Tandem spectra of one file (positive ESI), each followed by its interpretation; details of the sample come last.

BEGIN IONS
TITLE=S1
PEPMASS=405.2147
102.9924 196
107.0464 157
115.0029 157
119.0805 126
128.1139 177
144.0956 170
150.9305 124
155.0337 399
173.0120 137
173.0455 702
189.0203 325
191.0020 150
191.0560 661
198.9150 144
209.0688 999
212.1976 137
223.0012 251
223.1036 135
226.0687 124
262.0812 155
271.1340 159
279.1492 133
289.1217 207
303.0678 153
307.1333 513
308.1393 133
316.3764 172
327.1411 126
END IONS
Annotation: Low-mass fragments fit 119.0805 C4H11N2O2+, 115.0029 C4H3O4+. Retention 4.2 min.

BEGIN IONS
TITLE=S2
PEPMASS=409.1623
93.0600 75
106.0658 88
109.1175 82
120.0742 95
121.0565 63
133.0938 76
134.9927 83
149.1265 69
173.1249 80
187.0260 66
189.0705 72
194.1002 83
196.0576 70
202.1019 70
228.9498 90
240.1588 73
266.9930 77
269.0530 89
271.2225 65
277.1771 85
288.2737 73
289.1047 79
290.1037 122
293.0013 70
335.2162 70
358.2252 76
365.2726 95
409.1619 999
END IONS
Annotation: Tentative composition C22H26NaO6+. This scan alone may not settle the call. Retention 5.7 min.

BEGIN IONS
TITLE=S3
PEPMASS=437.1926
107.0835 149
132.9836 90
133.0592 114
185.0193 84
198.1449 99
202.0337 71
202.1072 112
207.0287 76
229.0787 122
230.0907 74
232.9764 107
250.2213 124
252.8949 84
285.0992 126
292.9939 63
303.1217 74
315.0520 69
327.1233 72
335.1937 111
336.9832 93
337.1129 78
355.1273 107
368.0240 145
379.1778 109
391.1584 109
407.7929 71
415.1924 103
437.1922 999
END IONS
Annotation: Tentative composition C24H30NaO6+. This scan alone may not settle the call. Much of the strong signal is not assigned to this ion. Retention 6.0 min.

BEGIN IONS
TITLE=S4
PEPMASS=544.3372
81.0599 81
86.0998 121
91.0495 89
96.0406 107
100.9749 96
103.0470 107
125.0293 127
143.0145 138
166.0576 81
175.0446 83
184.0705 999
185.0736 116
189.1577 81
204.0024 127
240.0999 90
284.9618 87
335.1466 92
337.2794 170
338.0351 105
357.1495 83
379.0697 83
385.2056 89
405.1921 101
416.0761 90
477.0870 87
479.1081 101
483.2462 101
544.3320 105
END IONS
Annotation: Tentative composition C28H51NO7P+. Retention 6.5 min.

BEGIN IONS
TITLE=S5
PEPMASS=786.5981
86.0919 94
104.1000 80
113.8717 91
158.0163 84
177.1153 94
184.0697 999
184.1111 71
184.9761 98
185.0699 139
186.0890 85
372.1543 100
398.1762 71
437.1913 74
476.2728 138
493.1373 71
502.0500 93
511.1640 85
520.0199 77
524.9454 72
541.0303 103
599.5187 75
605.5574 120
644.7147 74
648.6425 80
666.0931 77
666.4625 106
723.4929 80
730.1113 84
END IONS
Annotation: Ion formula C44H85NO8P+; adduct and structure open. Retention 6.7 min.

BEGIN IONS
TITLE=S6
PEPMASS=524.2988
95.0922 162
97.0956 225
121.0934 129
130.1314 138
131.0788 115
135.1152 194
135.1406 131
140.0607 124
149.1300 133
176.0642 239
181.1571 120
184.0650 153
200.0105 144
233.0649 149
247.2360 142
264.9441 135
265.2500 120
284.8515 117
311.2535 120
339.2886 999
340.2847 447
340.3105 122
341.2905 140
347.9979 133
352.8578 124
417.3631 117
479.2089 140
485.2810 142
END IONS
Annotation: A weak lead: LPS 18:1, C24H46NO9P, [M+H]+. Retention 6.7 min.

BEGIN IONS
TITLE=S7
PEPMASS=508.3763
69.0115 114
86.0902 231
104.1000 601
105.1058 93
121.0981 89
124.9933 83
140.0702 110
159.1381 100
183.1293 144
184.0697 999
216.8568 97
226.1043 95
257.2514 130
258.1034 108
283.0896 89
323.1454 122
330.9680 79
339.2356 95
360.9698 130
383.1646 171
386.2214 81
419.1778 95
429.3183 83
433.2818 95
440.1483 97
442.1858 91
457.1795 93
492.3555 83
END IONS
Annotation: Tentative composition C26H55NO6P+. Much of the strong signal is not assigned to this ion. Retention 7.1 min.

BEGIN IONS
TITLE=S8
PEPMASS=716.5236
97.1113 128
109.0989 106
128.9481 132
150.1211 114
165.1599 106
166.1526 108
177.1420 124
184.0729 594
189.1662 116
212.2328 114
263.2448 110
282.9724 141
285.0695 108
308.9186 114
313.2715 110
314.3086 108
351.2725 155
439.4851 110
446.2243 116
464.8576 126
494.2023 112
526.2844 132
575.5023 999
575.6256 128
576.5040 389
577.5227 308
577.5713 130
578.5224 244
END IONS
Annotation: Ion formula C39H75NO8P+; adduct and structure open. Retention 7.3 min.

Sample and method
Species named by the depositors: Homo sapiens
Instrument: maXis
Preparation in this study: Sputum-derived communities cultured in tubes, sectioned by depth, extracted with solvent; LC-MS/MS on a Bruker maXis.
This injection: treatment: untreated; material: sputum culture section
Study: 3D WinCF Tubes
MassIVE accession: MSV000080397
